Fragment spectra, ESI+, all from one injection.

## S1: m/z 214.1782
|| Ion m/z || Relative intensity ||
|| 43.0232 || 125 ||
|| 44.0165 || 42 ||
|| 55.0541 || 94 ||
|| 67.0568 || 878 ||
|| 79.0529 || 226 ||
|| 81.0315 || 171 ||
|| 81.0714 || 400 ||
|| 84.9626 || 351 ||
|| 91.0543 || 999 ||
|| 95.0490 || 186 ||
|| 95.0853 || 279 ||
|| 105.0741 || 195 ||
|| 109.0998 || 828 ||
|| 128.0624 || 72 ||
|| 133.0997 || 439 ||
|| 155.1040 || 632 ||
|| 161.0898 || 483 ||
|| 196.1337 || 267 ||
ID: Losses from the precursor: C3H9N to 155.1040. Fragments with one fitting formula: 55.0541 C4H7+. Elutes at 168 s.

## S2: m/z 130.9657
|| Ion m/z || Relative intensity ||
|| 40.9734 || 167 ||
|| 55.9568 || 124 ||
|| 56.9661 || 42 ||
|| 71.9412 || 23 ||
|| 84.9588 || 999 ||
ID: Likely inorganic or metal-containing ion. This scan alone may not settle the call. Estimated probability 0.78. Elutes at 36 s.

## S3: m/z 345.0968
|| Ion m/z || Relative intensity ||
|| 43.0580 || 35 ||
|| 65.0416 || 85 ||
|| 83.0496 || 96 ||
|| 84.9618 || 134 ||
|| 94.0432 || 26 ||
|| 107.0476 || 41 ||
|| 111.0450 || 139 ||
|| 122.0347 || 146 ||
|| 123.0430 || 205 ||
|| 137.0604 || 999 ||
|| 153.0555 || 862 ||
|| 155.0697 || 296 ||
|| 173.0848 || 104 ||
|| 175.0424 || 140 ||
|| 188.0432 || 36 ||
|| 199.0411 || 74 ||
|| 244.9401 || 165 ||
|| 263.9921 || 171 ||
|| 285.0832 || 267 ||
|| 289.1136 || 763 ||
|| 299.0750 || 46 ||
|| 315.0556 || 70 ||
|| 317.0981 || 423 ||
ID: Ion formula probably C18H17O7+. This scan alone may not settle the call. Estimated probability 0.72. Elutes at 246 s.
Annotated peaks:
83.0496 C5H7O+
111.0450 C6H7O2+
123.0430 C7H7O2+
137.0604 C8H9O2+
153.0555 C8H9O3+ (loss of C10H8O4)
155.0697 C8H11O3+ (loss of C10H6O4)
199.0411 C12H7O3+ (loss of C6H10O4)

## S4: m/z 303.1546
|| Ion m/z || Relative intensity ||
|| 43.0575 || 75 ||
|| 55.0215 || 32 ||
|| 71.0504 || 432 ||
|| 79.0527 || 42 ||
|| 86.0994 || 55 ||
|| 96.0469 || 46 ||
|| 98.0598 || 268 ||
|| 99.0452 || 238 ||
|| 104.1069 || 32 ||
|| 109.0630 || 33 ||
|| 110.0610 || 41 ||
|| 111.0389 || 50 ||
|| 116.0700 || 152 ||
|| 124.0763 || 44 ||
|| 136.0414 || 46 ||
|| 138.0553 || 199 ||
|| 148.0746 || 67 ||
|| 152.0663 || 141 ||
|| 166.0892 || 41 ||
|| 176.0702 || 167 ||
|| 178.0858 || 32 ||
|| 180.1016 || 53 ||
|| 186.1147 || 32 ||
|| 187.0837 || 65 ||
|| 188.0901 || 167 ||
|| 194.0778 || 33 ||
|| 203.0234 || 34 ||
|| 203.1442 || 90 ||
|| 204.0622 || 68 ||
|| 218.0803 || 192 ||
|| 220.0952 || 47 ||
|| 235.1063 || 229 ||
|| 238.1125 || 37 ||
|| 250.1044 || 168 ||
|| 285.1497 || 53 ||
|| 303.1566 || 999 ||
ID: Fragments with one fitting formula: 116.0700 C5H10NO2+, 104.1069 C5H14NO+. Formula candidates: C13H23N2O6+ (69% of fragment height). Elutes at 41 s.

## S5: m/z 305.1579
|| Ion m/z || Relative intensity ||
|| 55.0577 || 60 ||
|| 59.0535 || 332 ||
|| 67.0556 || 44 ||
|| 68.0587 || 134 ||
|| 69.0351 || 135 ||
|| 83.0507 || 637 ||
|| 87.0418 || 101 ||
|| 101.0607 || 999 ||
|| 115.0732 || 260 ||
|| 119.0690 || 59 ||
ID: Fragments with one fitting formula: 119.0690 C5H11O3+, 83.0507 C5H7O+, 69.0351 C4H5O+. Elutes at 250 s.

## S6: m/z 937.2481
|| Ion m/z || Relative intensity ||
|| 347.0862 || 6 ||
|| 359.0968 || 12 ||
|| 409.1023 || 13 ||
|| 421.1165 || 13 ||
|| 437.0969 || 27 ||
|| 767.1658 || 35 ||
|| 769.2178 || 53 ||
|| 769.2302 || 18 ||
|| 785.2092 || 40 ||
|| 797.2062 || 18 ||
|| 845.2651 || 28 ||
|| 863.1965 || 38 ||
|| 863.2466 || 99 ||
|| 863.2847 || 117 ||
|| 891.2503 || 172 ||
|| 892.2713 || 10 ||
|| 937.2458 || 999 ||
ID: Losses from the precursor: CH2O2 to 891.2503, C2H2O3 to 863.2466. Elutes at 210 s.

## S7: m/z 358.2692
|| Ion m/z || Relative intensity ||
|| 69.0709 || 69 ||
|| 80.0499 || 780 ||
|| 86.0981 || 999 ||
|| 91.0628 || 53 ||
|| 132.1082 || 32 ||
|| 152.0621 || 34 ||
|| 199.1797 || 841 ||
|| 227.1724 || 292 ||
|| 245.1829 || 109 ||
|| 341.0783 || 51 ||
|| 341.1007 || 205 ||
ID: Fragments with one fitting formula: 86.0981 C5H12N+, 80.0499 C5H6N+, 69.0709 C5H9+. Possible markers: 86.0981 (leucine or isoleucine immonium). Formula candidates: C18H36N3O4+ (67% of fragment height). Elutes at 201 s.

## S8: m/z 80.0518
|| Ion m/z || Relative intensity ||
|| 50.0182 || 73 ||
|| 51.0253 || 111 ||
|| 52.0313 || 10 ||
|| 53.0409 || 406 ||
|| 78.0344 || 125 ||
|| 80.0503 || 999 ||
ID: Composition C5H6N+; not identified further. Elutes at 8 s.

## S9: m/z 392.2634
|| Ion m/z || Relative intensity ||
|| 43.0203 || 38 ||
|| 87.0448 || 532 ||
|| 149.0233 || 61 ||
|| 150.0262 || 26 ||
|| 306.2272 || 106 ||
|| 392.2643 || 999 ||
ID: Fragments with one fitting formula: 87.0448 C4H7O2+. Formula candidates: C19H38NO7+ (63% of fragment height). Elutes at 180 s.

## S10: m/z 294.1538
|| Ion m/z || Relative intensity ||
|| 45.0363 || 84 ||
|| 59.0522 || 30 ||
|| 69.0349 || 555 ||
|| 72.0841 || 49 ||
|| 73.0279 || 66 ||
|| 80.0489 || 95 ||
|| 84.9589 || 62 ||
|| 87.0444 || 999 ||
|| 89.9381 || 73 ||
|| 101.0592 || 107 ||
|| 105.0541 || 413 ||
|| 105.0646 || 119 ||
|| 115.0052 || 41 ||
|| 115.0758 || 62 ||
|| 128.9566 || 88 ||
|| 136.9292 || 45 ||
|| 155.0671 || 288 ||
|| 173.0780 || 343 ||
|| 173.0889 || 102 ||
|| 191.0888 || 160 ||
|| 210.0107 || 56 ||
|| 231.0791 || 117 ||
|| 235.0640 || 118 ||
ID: Fragments with one fitting formula: 105.0646 C3H9N2O2+, 105.0541 C4H9O3+, 87.0444 C4H7O2+, 73.0279 C3H5O2+, 69.0349 C4H5O+. Elutes at 189 s.

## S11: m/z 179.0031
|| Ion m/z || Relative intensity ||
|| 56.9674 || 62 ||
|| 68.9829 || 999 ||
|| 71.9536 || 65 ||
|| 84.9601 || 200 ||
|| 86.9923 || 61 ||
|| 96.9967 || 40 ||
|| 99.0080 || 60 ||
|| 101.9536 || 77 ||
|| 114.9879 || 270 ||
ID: Losses from the precursor: CH2O2 + H2O to 114.9879. Fragments with one fitting formula: 99.0080 C4H3O3+. Elutes at 34 s.

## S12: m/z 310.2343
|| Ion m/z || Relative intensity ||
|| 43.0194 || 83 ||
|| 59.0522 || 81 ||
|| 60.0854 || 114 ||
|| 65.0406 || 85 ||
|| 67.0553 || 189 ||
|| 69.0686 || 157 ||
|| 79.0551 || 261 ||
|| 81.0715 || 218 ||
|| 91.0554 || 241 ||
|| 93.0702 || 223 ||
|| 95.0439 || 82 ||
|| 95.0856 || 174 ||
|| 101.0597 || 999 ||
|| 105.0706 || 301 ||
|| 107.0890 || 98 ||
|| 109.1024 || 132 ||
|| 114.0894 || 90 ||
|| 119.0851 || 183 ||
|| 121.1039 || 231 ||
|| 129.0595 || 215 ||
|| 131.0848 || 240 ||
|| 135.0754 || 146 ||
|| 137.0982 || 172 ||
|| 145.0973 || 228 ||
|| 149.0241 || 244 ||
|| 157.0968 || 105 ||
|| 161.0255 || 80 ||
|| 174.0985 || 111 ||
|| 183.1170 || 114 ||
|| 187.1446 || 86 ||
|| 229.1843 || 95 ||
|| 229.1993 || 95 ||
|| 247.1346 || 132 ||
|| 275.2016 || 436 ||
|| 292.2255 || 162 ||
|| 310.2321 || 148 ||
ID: Ion formula probably C18H32NO3+. This scan alone may not settle the call. Estimated probability 0.68. Elutes at 232 s.
Annotated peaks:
43.0194 C2H3O+
67.0553 C5H7+
69.0686 C5H9+
79.0551 C6H7+
81.0715 C6H9+
91.0554 C7H7+
93.0702 C7H9+
95.0856 C7H11+
101.0597 C5H9O2+
105.0706 C8H9+
109.1024 C8H13+
119.0851 C9H11+ (loss of C9H21NO3)
131.0848 C10H11+ (loss of C8H21NO3)
275.2016 C18H27O2+ (loss of H2O + NH3)
292.2255 C18H30NO2+ (loss of H2O)

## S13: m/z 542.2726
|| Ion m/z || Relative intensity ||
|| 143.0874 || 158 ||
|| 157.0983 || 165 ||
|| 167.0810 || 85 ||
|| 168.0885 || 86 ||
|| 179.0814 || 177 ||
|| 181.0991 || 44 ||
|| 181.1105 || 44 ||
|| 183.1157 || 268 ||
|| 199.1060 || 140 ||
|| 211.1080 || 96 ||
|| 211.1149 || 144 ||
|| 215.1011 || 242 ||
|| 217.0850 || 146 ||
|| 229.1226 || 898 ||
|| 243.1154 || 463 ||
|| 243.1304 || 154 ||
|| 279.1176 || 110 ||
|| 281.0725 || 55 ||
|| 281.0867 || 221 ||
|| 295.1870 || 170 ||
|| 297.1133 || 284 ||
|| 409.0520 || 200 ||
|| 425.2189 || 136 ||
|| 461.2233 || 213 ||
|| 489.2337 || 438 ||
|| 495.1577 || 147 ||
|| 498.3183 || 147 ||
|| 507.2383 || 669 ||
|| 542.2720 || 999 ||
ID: Composition C30H40NO8+; not identified further. This scan alone may not settle the call. Estimated probability 0.96. Elutes at 248 s.
Annotated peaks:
143.0874 C11H11+
168.0885 C5H14NO5+
183.1157 C14H15+
217.0850 C13H13O3+
229.1226 C15H17O2+
243.1154 C19H15+
279.1176 C22H15+
297.1133 C18H17O4+
425.2189 C22H33O8+ (loss of C8H7N)
507.2383 C30H35O7+ (loss of H2O + NH3)
542.2720 C30H40NO8+ precursor

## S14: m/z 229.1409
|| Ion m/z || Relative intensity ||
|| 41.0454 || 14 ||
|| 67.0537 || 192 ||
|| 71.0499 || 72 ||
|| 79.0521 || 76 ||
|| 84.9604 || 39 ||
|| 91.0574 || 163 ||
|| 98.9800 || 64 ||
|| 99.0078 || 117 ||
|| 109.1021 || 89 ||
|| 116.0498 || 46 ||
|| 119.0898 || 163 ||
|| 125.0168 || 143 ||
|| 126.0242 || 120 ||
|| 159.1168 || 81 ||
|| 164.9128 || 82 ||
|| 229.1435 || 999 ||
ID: Composition C10H22NaO4+; not identified further. This ion alone may not settle the call. Elutes at 210 s.

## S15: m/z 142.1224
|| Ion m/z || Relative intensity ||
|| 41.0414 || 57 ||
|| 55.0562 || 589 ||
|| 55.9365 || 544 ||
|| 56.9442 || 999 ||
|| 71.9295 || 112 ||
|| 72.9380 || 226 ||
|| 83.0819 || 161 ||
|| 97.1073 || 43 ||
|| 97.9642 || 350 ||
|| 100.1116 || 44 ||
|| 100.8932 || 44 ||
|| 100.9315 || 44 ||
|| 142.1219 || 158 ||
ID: Ion formula probably C8H16NO+. This spectrum alone may not be enough to confirm it. Some main peaks are unassigned, so the spectrum may be mixed. Elutes at 164 s.

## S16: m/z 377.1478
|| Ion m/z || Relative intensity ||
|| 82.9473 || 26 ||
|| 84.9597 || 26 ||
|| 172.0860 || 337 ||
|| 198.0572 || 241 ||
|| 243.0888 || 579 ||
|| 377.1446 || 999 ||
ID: Tentatively Riboflavin, Cc1cc2nc3c(=O)[nH]c(=O)nc-3n(CC(O)C(O)C(O)CO)c2cc1C (C17H20N4O6, [M+H]+). Estimated probability 0.60. Elutes at 142 s.
Structure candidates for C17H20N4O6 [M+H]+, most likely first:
Riboflavin, Cc1cc2nc3c(=O)[nH]c(=O)nc-3n(CC(O)C(O)C(O)CO)c2cc1C (60%)
Cc1ccc2c(nc3c(=O)[nH]c(=O)nc-3n2CC(O)C(O)C(O)CO)c1C (17%)
Cc1ccc2nc3c(=O)[nH]c(=O)nc-3n(CC(O)C(O)C(O)CO)c2c1C (4%)
none of these (19%)
Annotated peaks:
172.0860 C10H10N3+
198.0572 C12H8NO2+ (loss of C5H13N3O4)
377.1446 C17H21N4O6+ precursor

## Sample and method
Source given for the study: unidentified soil organisms
Acquired on: TripleTOF 5600
Method: positive mode, TripleTOF 5600
Material: soil
Project: Nitrogen deposition soil samples
Accession: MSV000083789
